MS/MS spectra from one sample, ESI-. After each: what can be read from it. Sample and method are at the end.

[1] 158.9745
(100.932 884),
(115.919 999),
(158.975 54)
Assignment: Likely inorganic or metal-containing ion. Estimated probability 0.80. RT 15.0 min. Collision energy 21.5.

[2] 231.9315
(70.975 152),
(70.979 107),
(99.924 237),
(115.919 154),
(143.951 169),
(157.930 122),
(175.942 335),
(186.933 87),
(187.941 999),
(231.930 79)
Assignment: Likely inorganic or metal-containing ion. Estimated probability 0.80. The spectrum may be mixed. RT 15.0 min. Collision energy 21.5.

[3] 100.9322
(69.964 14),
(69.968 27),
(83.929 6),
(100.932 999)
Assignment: Likely inorganic or metal-containing ion. This scan alone may not settle the call. Estimated probability 0.78. RT 15.3 min. Collision energy 21.5.

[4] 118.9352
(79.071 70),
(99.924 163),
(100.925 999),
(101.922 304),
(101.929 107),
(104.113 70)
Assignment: Likely inorganic or metal-containing ion. This scan alone may not settle the call. Estimated probability 0.78. The spectrum may be mixed. RT 15.1 min. Collision energy 21.5.

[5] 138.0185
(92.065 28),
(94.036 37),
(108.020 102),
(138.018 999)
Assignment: Likely inorganic or metal-containing ion. This scan alone may not settle the call. Estimated probability 0.78. RT 15.2 min. Collision energy 21.5.

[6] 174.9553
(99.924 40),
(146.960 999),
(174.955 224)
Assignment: Likely inorganic or metal-containing ion. Estimated probability 0.80. RT 15.1 min. Collision energy 21.5.

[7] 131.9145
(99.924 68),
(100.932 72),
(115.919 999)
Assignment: Likely inorganic or metal-containing ion. This scan alone may not settle the call. Estimated probability 0.78. RT 15.3 min. Collision energy 21.5.

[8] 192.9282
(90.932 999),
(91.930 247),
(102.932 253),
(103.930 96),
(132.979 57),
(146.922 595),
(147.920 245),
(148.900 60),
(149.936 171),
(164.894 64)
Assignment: Likely inorganic or metal-containing ion. Estimated probability 0.80. RT 15.0 min. Collision energy 21.5.

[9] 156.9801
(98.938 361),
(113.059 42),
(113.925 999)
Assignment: Likely inorganic or metal-containing ion. Estimated probability 0.80. RT 15.1 min. Collision energy 21.5.

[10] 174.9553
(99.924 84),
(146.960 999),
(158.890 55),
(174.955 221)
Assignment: Likely inorganic or metal-containing ion. Estimated probability 0.80. RT 15.3 min. Collision energy 21.5.

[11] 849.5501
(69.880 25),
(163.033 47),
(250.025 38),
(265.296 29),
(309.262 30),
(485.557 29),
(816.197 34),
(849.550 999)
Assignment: Ion formula probably C44H82O13P-. This scan alone may not settle the call. RT 15.0 min. Collision energy 21.5.

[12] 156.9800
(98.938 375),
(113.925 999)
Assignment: Likely inorganic or metal-containing ion. Estimated probability 0.80. RT 15.3 min. Collision energy 21.5.

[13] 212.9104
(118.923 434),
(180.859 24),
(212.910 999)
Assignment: Likely inorganic or metal-containing ion. Estimated probability 0.80. RT 15.0 min. Collision energy 21.5.

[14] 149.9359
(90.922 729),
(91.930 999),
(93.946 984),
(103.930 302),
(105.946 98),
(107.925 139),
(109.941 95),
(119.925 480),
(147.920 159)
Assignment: Likely inorganic or metal-containing ion. Estimated probability 0.80. RT 15.2 min. Collision energy 21.5.

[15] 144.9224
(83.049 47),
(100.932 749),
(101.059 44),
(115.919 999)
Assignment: Likely inorganic or metal-containing ion. Estimated probability 0.80. RT 15.0 min. Collision energy 21.5.

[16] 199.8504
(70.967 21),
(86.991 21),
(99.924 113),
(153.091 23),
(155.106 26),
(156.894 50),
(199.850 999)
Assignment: Likely inorganic or metal-containing ion. Estimated probability 0.80. RT 15.3 min. Collision energy 21.5.

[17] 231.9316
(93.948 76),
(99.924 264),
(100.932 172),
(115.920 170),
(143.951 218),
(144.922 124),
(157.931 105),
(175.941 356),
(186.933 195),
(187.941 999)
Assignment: Likely inorganic or metal-containing ion. Estimated probability 0.80. The spectrum may be mixed. RT 15.2 min. Collision energy 21.5.

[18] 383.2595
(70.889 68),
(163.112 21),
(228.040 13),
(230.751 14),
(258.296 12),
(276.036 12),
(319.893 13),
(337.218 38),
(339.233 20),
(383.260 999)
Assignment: Ion formula probably C25H35O3-. This scan alone may not settle the call. RT 15.1 min. Collision energy 21.5.

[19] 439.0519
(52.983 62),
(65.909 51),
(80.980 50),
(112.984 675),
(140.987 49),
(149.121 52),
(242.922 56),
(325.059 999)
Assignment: Likely inorganic or metal-containing ion. Estimated probability 0.65. RT 15.3 min. Collision energy 21.5.

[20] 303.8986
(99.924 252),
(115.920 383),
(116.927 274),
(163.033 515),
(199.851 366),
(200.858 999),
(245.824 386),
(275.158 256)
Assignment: Likely inorganic or metal-containing ion. Estimated probability 0.80. RT 15.3 min. Collision energy 21.5.

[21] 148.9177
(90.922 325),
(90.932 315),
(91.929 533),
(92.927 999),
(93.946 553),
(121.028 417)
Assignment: Likely inorganic or metal-containing ion. This scan alone may not settle the call. Estimated probability 0.78. RT 15.3 min. Collision energy 21.5.

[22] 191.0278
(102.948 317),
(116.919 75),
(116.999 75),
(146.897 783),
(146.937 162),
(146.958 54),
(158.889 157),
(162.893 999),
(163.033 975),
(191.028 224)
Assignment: Likely inorganic or metal-containing ion. Estimated probability 0.80. The spectrum may be mixed. RT 15.1 min. Collision energy 21.5.

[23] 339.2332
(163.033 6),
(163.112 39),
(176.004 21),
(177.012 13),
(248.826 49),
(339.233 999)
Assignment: Ion formula C23H31O2-; adduct and structure open. RT 15.2 min. Collision energy 21.5.

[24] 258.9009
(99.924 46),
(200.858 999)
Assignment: Likely inorganic or metal-containing ion. This scan alone may not settle the call. Estimated probability 0.78. RT 15.3 min. Collision energy 21.5.

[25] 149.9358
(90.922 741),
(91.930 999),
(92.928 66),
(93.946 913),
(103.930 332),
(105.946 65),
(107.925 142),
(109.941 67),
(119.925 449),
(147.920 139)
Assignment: Likely inorganic or metal-containing ion. Estimated probability 0.80. RT 15.0 min. Collision energy 21.5.

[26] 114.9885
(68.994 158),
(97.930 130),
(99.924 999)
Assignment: Likely inorganic or metal-containing ion. This scan alone may not settle the call. Estimated probability 0.78. The spectrum may be mixed. RT 15.3 min. Collision energy 21.5.

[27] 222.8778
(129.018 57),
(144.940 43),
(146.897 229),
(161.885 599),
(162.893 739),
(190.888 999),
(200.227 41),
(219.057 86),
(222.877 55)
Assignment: Likely inorganic or metal-containing ion. Estimated probability 0.80. RT 15.0 min. Collision energy 21.5.

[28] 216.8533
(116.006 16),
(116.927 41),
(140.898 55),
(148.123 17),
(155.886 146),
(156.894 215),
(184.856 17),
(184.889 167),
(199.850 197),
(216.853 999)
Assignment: Likely inorganic or metal-containing ion. Estimated probability 0.80. RT 15.3 min. Collision energy 21.5.

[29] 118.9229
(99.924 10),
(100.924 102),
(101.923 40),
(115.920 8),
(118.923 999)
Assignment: Likely inorganic or metal-containing ion. Estimated probability 0.80. RT 15.0 min. Collision energy 21.5.

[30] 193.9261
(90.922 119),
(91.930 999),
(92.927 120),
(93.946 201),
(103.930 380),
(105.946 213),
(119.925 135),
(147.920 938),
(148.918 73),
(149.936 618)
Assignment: Likely inorganic or metal-containing ion. Estimated probability 0.80. RT 15.0 min. Collision energy 21.5.

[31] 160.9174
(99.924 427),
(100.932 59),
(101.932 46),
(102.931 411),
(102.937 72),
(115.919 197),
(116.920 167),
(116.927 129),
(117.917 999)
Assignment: Likely inorganic or metal-containing ion. Estimated probability 0.80. The spectrum may be mixed. RT 15.0 min. Collision energy 21.5.

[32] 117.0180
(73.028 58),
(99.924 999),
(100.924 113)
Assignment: Likely inorganic or metal-containing ion. This scan alone may not settle the call. Estimated probability 0.78. The spectrum may be mixed. RT 15.3 min. Collision energy 21.5.

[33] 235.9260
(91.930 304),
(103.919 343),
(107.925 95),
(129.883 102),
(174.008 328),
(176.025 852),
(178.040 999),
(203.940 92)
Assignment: Likely inorganic or metal-containing ion. This scan alone may not settle the call. Estimated probability 0.78. RT 15.1 min. Collision energy 21.5.

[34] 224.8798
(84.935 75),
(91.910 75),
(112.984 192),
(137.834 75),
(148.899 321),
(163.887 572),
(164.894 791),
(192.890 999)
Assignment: Likely inorganic or metal-containing ion. Estimated probability 0.80. RT 15.2 min. Collision energy 21.5.

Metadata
Source: Solanum lycopersicum
Instrument: Thermo Q Exactive Plus Orbitrap
This injection: treatment: control (no waterlogging); extract: isopropanol/chloroform/methanol lipid extraction; material: roots; strain: Moneymaker; method: C30 reversed phase, negative mode
Data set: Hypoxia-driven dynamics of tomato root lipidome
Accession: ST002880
